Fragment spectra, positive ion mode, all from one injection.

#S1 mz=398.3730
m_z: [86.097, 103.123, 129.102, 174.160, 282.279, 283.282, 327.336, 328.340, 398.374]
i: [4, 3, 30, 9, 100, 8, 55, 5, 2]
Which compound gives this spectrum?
Best ion formula, uncertain: C23H48N3O2+. It comes off at 31.5 min.

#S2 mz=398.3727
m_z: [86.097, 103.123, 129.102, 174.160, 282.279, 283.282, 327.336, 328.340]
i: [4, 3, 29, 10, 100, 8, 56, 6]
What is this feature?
Best ion formula, uncertain: C23H48N3O2+. It comes off at 31.5 min.

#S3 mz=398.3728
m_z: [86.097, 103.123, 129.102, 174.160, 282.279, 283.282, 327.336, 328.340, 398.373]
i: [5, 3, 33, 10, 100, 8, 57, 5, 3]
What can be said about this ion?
Best ion formula, uncertain: C23H48N3O2+. It comes off at 31.5 min.

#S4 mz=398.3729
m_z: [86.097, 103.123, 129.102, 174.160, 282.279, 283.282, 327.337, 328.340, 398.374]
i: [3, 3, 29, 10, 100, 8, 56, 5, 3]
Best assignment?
Best ion formula, uncertain: C23H48N3O2+. It comes off at 31.5 min.

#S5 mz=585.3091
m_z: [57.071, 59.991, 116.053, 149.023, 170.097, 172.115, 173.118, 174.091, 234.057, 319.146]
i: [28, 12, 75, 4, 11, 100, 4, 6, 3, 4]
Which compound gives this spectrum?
Low-mass fragments fit 174.091 C11H12NO+, 170.097 C12H12N+. It comes off at 31.6 min.

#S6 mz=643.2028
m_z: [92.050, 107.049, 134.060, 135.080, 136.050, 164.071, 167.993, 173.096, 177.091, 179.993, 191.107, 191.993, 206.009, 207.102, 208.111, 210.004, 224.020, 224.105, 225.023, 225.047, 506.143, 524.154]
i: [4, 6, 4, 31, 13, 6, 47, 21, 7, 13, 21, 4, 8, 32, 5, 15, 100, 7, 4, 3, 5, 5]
assignment: [null, "C7H7O+", "C8H8NO+", "C9H11O+", "C6H6N3O+", "C9H10NO2+", null, "C12H13O+", "C11H13O2+", null, "C12H15O2+", null, null, "C12H15O3+", null, "C9H8NOS2+", "C10H10NOS2+", null, null, null, "C31H24NO4S+", "C31H26NO5S+"]
Best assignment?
Ion C34H35N4O5S2+, likely [M+H]+ of C34H34N4O5S2; structure open. It comes off at 31.7 min.

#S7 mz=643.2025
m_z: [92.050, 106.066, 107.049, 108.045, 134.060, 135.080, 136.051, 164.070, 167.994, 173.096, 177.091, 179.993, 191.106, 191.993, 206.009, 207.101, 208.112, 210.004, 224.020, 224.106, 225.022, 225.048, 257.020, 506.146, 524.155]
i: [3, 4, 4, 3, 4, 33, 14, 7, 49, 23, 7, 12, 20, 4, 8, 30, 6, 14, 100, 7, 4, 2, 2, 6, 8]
assignment: [null, null, null, null, null, "C9H11O+", "C6H6N3O+", "C9H10NO2+", null, "C12H13O+", "C11H13O2+", null, "C12H15O2+", null, null, "C12H15O3+", null, "C9H8NOS2+", "C10H10NOS2+", "C7H18N3O3S+", null, null, null, "C28H28NO4S2+", "C31H26NO5S+"]
Best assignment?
Ion C34H35N4O5S2+, likely [M+H]+ of C34H34N4O5S2; structure open. It comes off at 31.7 min.

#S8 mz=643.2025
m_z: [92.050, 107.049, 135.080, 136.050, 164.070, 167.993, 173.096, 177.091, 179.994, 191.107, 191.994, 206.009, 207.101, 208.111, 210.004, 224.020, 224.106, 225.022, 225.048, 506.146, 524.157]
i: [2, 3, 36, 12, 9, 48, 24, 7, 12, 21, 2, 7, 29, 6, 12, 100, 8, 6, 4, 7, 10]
assignment: [null, null, "C9H11O+", "C6H6N3O+", "C9H10NO2+", null, "C12H13O+", "C11H13O2+", null, "C12H15O2+", null, null, "C12H15O3+", "C7H18N3O2S+", "C9H8NOS2+", "C10H10NOS2+", null, null, null, "C28H28NO4S2+", "C28H30NO5S2+"]
Which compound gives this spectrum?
Ion C34H35N4O5S2+, likely [M+H]+ of C34H34N4O5S2; structure open. It comes off at 31.7 min.

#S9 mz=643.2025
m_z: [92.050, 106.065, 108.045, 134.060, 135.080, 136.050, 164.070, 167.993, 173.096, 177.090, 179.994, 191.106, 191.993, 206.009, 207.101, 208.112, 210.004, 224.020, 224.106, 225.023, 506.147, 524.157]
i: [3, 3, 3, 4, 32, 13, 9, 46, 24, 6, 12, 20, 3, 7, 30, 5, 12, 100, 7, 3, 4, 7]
assignment: [null, null, null, "C8H8NO+", "C9H11O+", "C6H6N3O+", "C9H10NO2+", null, "C12H13O+", null, null, "C12H15O2+", null, null, "C12H15O3+", null, "C9H8NOS2+", "C10H10NOS2+", null, null, "C28H28NO4S2+", "C28H30NO5S2+"]
Which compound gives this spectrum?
Ion C34H35N4O5S2+, likely [M+H]+ of C34H34N4O5S2; structure open. It comes off at 31.7 min.

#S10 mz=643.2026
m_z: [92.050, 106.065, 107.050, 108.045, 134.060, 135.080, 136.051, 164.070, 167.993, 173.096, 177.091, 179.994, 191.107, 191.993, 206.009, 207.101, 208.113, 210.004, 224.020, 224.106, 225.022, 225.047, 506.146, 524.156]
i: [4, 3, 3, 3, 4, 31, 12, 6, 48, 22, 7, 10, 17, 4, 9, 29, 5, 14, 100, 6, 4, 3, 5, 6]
assignment: ["C6H6N+", null, null, null, null, "C9H11O+", "C6H6N3O+", "C9H10NO2+", null, "C12H13O+", "C11H13O2+", null, "C12H15O2+", null, null, "C12H15O3+", null, "C9H8NOS2+", "C10H10NOS2+", null, null, null, "C28H28NO4S2+", null]
Which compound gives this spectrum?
Ion C34H35N4O5S2+, likely [M+H]+ of C34H34N4O5S2; structure open. It comes off at 31.7 min.

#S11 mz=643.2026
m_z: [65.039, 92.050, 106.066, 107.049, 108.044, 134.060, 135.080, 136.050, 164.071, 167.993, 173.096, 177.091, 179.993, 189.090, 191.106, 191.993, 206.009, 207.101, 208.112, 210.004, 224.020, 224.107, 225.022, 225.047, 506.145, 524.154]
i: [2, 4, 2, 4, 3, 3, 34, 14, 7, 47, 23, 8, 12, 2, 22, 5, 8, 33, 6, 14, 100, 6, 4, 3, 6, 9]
assignment: [null, null, null, null, null, null, "C9H11O+", "C6H6N3O+", "C9H10NO2+", null, "C12H13O+", "C11H13O2+", null, null, "C12H15O2+", null, null, "C12H15O3+", null, "C9H8NOS2+", "C10H10NOS2+", null, null, null, null, "C31H26NO5S+"]
What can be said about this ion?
Ion C34H35N4O5S2+, likely [M+H]+ of C34H34N4O5S2; structure open. It comes off at 31.7 min.

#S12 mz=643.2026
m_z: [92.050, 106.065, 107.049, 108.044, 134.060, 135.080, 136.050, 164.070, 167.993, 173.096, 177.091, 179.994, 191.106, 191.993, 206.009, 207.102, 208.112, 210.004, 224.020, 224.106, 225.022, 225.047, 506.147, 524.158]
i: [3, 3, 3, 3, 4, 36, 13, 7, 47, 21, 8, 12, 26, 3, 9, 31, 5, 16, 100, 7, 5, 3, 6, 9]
assignment: [null, null, null, null, "C8H8NO+", "C9H11O+", "C6H6N3O+", null, null, "C12H13O+", "C11H13O2+", null, "C12H15O2+", null, null, "C12H15O3+", null, "C9H8NOS2+", "C10H10NOS2+", null, null, null, "C28H28NO4S2+", "C28H30NO5S2+"]
What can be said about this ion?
Ion C34H35N4O5S2+, likely [M+H]+ of C34H34N4O5S2; structure open. It comes off at 31.7 min.

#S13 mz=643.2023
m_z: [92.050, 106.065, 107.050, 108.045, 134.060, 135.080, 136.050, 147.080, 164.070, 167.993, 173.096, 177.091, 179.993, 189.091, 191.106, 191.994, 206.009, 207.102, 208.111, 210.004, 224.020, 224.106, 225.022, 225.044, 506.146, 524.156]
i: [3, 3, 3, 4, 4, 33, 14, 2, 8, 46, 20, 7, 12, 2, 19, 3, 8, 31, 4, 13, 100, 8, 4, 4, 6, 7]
assignment: [null, null, null, "C6H6NO+", "C8H8NO+", "C9H11O+", "C6H6N3O+", null, "C9H10NO2+", null, "C12H13O+", "C11H13O2+", null, null, "C12H15O2+", null, null, "C12H15O3+", null, "C9H8NOS2+", "C10H10NOS2+", "C7H18N3O3S+", null, null, "C28H28NO4S2+", null]
What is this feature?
Ion C34H35N4O5S2+, likely [M+H]+ of C34H34N4O5S2; structure open. It comes off at 31.7 min.

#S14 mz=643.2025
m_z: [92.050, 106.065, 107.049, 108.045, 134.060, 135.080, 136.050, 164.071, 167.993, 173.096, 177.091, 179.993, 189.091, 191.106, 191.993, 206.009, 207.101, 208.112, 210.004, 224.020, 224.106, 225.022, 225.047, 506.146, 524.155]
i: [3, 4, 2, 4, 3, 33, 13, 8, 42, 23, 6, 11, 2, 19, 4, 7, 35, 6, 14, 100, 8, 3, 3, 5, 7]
assignment: [null, null, null, null, null, "C9H11O+", "C6H6N3O+", "C9H10NO2+", null, "C12H13O+", "C11H13O2+", null, null, "C12H15O2+", null, null, "C12H15O3+", null, "C9H8NOS2+", "C10H10NOS2+", "C7H18N3O3S+", null, null, "C28H28NO4S2+", "C31H26NO5S+"]
What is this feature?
Ion C34H35N4O5S2+, likely [M+H]+ of C34H34N4O5S2; structure open. Class: Benzothiazoles. It comes off at 31.8 min.

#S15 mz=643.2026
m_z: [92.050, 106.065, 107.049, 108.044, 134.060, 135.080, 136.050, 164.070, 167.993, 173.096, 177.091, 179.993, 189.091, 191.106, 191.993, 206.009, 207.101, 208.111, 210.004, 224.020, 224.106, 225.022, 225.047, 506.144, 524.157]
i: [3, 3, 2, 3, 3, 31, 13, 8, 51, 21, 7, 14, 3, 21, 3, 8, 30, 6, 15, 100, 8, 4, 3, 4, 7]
assignment: [null, null, null, null, null, "C9H11O+", "C6H6N3O+", "C9H10NO2+", null, "C12H13O+", "C11H13O2+", null, null, "C12H15O2+", null, null, "C12H15O3+", null, "C9H8NOS2+", "C10H10NOS2+", null, null, null, "C31H24NO4S+", "C28H30NO5S2+"]
Which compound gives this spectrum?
Ion C34H35N4O5S2+, likely [M+H]+ of C34H34N4O5S2; structure open. It comes off at 31.8 min.

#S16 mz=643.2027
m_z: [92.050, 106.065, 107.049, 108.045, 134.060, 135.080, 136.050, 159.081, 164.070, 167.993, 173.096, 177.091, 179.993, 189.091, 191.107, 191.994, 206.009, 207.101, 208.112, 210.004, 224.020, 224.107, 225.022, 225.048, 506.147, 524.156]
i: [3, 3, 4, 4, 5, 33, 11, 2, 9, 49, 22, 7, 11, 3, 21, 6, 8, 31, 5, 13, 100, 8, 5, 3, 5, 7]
assignment: [null, null, null, null, "C8H8NO+", "C9H11O+", "C6H6N3O+", null, "C9H10NO2+", null, "C12H13O+", "C11H13O2+", null, null, "C12H15O2+", null, null, "C12H15O3+", null, null, "C10H10NOS2+", "C7H18N3O3S+", null, null, "C28H28NO4S2+", null]
Best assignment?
Ion C34H35N4O5S2+, likely [M+H]+ of C34H34N4O5S2; structure open. Class: Benzothiazoles. It comes off at 31.8 min.

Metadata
Source given for the study: environmental samples
Study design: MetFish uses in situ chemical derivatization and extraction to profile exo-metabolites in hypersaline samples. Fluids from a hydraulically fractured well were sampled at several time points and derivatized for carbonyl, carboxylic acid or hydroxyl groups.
This injection: method: carboxylic derivatization
Dataset: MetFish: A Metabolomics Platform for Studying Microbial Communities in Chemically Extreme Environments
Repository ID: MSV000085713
